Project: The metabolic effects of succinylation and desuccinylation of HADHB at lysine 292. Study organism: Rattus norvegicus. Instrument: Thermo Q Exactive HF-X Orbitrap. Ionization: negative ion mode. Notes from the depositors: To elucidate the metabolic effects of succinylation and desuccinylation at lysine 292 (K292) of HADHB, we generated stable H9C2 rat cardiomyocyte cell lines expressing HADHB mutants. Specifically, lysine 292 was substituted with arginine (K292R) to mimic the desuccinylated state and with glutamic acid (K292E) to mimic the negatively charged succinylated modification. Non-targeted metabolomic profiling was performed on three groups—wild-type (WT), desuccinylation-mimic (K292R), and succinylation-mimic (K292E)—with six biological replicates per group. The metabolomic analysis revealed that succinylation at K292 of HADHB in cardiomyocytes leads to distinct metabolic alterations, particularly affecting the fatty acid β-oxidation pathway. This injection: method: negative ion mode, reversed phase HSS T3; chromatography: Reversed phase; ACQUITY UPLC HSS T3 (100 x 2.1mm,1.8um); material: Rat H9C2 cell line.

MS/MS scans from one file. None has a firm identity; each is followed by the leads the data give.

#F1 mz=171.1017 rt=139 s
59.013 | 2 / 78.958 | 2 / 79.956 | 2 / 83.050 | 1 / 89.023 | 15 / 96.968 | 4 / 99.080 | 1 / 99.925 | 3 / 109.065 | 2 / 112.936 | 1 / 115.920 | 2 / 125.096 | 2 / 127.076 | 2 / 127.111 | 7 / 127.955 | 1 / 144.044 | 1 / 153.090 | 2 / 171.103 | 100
Losses from the precursor: H2O to 153.090, CO2 to 127.111, CH2O2 to 125.096. Tentative formulas, best first: C9H15O3- (60% of fragment height). Under C9H15O3-: main product ions: 153.090 C9H13O2-, 127.111 C8H15O-, 127.076 C7H11O2-, 125.096 C8H13O-, 109.065 C7H9O-, 99.080 C6H11O-, 89.023 C3H5O3-, 83.050 C5H7O-, 59.013 C2H3O2-. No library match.

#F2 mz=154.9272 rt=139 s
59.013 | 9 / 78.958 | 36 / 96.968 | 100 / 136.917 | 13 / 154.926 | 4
Reads as inorganic or metal-containing ion. Confidence 0.80.

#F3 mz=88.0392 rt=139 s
58.904 | 2 / 59.013 | 5 <C2H3O2- (loss of CH3N)> / 71.012 | 10 <C3H3O2- (loss of NH3)> / 76.016 | 2 / 76.020 | 2 / 88.039 | 100 <precursor>
Ion C3H6NO2-, likely [M-H]- of C3H7NO2; structure open. Confidence 0.87.

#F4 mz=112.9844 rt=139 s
57.034 | 6 / 68.994 | 100 <CF3- (loss of CO2)> / 79.956 | 20 / 85.028 | 18 / 112.985 | 5 <precursor>
Tentative composition C2F3O2-. The call may need more than this one scan. Confidence 0.66.
Possible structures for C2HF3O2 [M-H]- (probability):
  Trifluoroacetic acid, O=C(O)C(F)(F)F: 0.51
  something else: 0.49

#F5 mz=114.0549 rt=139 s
57.034 | 1 <C3H5O- (loss of C2H3NO)> / 59.013 | 5 <C2H3O2- (loss of C3H5N)> / 66.034 | 2 <C4H4N- (loss of CH4O2)> / 68.994 | 5 / 69.034 | 1 <C4H5O- (loss of CH3NO)> / 69.998 | 1 / 71.013 | 1 <C3H3O2- (loss of C2H5N)> / 71.049 | 8 <C4H7O- (loss of HNCO)> / 72.008 | 1 <C2H2NO2- (loss of C3H6)> / 85.028 | 3 <C4H5O2- (loss of CH3N)> / 86.023 | 1 <C3H4NO2- (loss of C2H4)> / 97.029 | 1 <C5H5O2- (loss of NH3)> / 97.931 | 10 / 114.055 | 100 <precursor>
Ion C5H8NO2-, likely [M-H]- of C5H9NO2; structure open. Confidence 0.80.
Possible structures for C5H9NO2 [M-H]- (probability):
  Proline, O=C(O)C1CCCN1: 0.19
  Allylglycine, C=CCC(N)C(=O)O: 0.05
  something else: 0.76

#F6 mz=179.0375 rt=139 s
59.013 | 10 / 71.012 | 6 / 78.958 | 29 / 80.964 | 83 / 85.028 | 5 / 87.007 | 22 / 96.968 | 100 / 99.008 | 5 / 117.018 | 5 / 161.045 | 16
Tentative composition C6H11O4S-. Much of the strong signal is not assigned to this ion.

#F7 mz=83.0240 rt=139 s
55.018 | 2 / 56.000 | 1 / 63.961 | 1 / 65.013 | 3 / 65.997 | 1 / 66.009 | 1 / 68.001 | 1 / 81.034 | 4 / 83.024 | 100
Ion C3H3N2O-, likely [M-H]- of C3H4N2O; structure open.

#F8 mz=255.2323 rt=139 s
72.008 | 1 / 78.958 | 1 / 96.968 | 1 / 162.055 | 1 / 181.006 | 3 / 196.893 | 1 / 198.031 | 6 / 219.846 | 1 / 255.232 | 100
Tentative composition C16H31O2-.

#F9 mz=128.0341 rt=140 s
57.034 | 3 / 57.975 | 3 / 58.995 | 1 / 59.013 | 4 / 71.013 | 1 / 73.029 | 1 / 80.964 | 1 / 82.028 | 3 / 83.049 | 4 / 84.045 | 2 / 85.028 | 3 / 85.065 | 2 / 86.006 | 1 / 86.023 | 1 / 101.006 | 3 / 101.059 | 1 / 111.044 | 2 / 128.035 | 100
Composition C5H6NO3-; not identified further.

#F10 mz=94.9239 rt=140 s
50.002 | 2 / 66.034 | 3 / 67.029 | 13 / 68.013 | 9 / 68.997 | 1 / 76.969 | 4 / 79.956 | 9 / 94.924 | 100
No formula scored well. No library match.

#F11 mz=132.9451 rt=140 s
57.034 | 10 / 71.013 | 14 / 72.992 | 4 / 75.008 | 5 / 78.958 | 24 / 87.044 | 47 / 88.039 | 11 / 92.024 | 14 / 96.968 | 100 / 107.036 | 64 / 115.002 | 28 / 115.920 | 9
Losses from the precursor: HCl to 96.968. No formula scored well. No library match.

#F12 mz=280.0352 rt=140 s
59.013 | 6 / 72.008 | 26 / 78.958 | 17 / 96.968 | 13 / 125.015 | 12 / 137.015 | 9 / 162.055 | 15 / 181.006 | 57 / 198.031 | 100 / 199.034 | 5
Low-mass fragments fit 72.008 C2H2NO2-, 59.013 C2H3O2-. No formula scored well. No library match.

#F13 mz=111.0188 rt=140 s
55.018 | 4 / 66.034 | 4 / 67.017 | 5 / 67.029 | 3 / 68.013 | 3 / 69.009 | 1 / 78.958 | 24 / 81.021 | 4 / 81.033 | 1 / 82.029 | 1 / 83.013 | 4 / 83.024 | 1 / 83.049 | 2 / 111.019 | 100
Ion C4H3N2O2-, likely [M-H]- of C4H4N2O2; structure open.

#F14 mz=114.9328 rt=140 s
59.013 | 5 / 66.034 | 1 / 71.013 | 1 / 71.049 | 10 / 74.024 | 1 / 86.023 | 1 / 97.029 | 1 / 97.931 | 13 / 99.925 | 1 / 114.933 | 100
No formula scored well. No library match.

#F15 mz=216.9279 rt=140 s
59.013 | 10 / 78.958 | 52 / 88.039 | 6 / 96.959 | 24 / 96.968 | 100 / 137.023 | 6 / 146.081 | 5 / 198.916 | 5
No formula scored well. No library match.

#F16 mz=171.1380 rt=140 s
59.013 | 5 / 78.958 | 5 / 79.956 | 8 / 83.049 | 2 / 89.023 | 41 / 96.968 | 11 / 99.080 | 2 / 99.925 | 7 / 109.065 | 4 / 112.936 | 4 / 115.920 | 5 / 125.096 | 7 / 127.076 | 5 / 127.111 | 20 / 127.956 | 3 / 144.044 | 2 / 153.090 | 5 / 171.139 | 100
Ion C10H19O2-, likely [M-H]- of C10H20O2; structure open.

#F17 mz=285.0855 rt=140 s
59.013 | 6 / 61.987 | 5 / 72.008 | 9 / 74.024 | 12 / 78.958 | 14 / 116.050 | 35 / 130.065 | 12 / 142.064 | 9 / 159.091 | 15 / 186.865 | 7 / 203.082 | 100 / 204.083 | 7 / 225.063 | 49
Losses from the precursor: C2H4O2 to 225.063. Low-mass fragments fit 159.091 C10H11N2-, 142.064 C10H8N-, 130.065 C9H8N-, 116.050 C8H6N-, 74.024 C2H4NO2-, 72.008 C2H2NO2-, 59.013 C2H3O2-. Tentative formulas, best first: C10H14ClN6O2- (75% of fragment height). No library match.

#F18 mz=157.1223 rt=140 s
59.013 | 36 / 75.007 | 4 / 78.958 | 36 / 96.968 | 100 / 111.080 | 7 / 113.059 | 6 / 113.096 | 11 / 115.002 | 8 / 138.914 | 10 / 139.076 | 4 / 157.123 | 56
Ion C9H17O2-, likely [M-H]- of C9H18O2; structure open.

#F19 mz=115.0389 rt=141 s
59.013 | 43 <C2H3O2- (loss of C3H4O)> / 71.013 | 7 <C3H3O2- (loss of C2H4O)> / 71.049 | 81 <C4H7O- (loss of CO2)> / 74.024 | 5 / 97.029 | 8 <C5H5O2- (loss of H2O)> / 97.931 | 100 / 99.925 | 5 / 115.039 | 60 <precursor>
Ion C5H7O3-, likely [M-H]- of C5H8O3; structure open. Confidence 0.97.
Possible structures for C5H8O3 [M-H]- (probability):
  5-oxopentanoate, O=CCCCC(=O)O: 0.46
  6-hydroxyoxan-2-one, O=C1CCCC(O)O1: 0.03
  something else: 0.51

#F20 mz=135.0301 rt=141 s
92.024 | 71 <C4H2N3- (loss of HNCO)> / 99.925 | 3 / 107.036 | 6 <C4H3N4- (loss of CO)> / 107.049 | 6 / 135.031 | 100 <precursor>
Tentative composition C5H3N4O-. The call may need more than this one scan. Confidence 0.77.
Possible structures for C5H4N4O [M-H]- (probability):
  Hypoxanthine, Oc1ncnc2nc[nH]c12: 0.12
  2-Hydroxypurine, O=c1ncc2[nH]cnc2[nH]1: 0.05
  something else: 0.83

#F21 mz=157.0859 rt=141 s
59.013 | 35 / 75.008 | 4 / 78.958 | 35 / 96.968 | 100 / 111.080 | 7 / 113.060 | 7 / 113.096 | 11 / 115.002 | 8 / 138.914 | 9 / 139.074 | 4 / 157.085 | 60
Composition C8H13O3-; not identified further.

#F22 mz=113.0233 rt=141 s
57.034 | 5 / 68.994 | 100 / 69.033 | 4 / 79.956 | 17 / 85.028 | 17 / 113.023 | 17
Ion C5H5O3-, likely [M-H]- of C5H6O3; structure open.

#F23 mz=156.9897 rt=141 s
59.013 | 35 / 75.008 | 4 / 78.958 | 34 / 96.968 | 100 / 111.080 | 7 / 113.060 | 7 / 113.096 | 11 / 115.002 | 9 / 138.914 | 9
Losses from the precursor: C2H4O2 to 96.968, H3PO4 to 59.013. Low-mass fragments fit 59.013 C2H3O2-. No formula scored well. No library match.

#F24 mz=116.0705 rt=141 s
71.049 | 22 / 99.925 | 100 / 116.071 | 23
Composition C5H10NO2-; not identified further. Much of the strong signal is not assigned to this ion.

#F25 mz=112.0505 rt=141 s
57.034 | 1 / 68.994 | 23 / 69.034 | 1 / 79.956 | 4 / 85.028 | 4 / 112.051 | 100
Tentative composition C4H6N3O-.
